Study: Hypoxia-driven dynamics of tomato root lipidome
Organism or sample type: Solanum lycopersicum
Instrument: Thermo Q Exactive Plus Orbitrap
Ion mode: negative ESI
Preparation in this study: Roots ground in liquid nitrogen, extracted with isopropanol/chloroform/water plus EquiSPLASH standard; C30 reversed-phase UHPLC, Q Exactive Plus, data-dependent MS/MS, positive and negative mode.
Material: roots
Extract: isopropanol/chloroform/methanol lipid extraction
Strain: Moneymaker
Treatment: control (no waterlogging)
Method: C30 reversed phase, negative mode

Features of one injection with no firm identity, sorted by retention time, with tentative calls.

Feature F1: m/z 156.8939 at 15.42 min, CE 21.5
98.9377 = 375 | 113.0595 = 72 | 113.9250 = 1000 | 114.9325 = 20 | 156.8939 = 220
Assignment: Reads as inorganic or metal-containing ion. The spectrum may be mixed.

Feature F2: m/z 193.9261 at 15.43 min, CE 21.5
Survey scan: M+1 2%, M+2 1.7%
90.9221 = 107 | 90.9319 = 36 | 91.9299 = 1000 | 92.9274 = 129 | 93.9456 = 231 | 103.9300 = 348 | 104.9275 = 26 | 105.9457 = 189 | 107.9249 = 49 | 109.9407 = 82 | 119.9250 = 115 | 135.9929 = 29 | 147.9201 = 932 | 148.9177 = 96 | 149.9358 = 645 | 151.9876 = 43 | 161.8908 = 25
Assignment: Reads as inorganic or metal-containing ion.

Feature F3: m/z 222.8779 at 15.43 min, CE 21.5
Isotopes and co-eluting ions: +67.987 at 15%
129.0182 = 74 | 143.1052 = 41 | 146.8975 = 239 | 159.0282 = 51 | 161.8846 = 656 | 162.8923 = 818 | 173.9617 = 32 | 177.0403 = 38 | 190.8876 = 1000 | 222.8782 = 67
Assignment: Reads as inorganic or metal-containing ion.

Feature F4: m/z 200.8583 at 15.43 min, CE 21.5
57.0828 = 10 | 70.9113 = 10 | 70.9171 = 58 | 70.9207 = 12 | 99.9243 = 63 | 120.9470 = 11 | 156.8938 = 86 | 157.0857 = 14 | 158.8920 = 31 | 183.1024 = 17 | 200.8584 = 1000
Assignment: Reads as inorganic or metal-containing ion.

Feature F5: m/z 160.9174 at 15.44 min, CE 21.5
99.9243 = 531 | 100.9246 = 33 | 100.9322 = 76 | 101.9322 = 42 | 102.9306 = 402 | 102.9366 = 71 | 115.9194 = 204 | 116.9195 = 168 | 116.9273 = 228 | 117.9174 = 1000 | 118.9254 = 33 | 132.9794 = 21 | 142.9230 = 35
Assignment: Reads as inorganic or metal-containing ion. The spectrum may be mixed.

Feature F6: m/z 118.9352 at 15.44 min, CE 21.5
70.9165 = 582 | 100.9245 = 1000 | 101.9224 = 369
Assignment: Reads as inorganic or metal-containing ion. A better scan would help confirm this. The spectrum may be mixed.

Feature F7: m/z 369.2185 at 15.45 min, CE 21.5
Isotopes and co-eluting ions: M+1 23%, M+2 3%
53.9098 = 111 | 179.8906 = 120 | 213.2121 = 117 | 223.2476 = 117 | 233.1664 = 583 C14H21N2O- loss of C8H8O2 | 295.1815 = 1000 C19H23N2O- loss of C3H6O2
Assignment: Best ion formula, uncertain: C22H29N2O3-.

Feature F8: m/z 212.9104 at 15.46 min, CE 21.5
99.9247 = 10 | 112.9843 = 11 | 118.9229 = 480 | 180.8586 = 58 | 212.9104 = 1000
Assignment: Reads as inorganic or metal-containing ion.

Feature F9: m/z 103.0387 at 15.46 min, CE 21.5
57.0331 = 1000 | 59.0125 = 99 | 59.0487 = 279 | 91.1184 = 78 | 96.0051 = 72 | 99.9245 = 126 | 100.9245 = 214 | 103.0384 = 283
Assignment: Precursor loses CO2 to 59.0487, CH2O2 to 57.0331. Formula: undetermined. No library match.

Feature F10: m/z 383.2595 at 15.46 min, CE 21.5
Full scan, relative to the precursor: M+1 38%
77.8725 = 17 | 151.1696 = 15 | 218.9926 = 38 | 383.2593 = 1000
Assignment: Best ion formula, uncertain: C25H35O3-.

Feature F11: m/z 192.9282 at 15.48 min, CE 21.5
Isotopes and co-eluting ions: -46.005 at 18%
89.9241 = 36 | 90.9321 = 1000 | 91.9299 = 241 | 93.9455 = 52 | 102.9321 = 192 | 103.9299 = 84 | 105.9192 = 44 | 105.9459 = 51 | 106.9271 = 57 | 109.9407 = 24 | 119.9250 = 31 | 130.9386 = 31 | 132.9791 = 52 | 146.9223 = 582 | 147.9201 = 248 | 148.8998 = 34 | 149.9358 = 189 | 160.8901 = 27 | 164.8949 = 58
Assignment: Reads as inorganic or metal-containing ion.

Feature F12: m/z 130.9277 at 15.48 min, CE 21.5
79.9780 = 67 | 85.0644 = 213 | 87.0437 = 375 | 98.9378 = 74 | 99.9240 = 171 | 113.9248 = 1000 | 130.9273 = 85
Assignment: Reads as inorganic or metal-containing ion. The spectrum may be mixed.

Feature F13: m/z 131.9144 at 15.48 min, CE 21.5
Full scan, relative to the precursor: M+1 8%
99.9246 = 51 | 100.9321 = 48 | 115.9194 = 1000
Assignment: Reads as inorganic or metal-containing ion. A better scan would help confirm this.

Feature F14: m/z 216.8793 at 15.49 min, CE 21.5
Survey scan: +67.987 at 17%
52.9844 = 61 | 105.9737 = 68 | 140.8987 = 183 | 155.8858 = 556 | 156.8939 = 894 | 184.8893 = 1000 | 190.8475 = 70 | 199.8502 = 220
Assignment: Reads as inorganic or metal-containing ion.

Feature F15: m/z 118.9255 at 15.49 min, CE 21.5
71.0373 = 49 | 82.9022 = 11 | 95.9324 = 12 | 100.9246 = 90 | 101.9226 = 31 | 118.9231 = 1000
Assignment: Reads as inorganic or metal-containing ion. The spectrum may be mixed.

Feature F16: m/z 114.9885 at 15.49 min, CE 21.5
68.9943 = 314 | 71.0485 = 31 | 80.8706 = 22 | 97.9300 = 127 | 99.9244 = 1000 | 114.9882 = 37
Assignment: Reads as inorganic or metal-containing ion. A better scan would help confirm this. The spectrum may be mixed.

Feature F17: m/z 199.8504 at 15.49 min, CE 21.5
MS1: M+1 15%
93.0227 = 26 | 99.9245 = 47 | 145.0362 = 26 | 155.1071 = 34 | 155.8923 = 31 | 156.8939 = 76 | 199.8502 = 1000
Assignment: Reads as inorganic or metal-containing ion.

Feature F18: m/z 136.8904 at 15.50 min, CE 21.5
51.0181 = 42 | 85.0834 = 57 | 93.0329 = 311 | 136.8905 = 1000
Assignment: Reads as inorganic or metal-containing ion. A better scan would help confirm this. The spectrum may be mixed.

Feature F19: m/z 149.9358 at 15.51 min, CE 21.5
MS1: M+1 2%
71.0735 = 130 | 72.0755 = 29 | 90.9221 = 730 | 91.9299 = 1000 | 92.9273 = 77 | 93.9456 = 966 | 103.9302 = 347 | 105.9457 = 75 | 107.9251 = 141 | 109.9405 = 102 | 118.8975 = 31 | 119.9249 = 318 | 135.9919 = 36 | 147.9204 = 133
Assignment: Reads as inorganic or metal-containing ion.
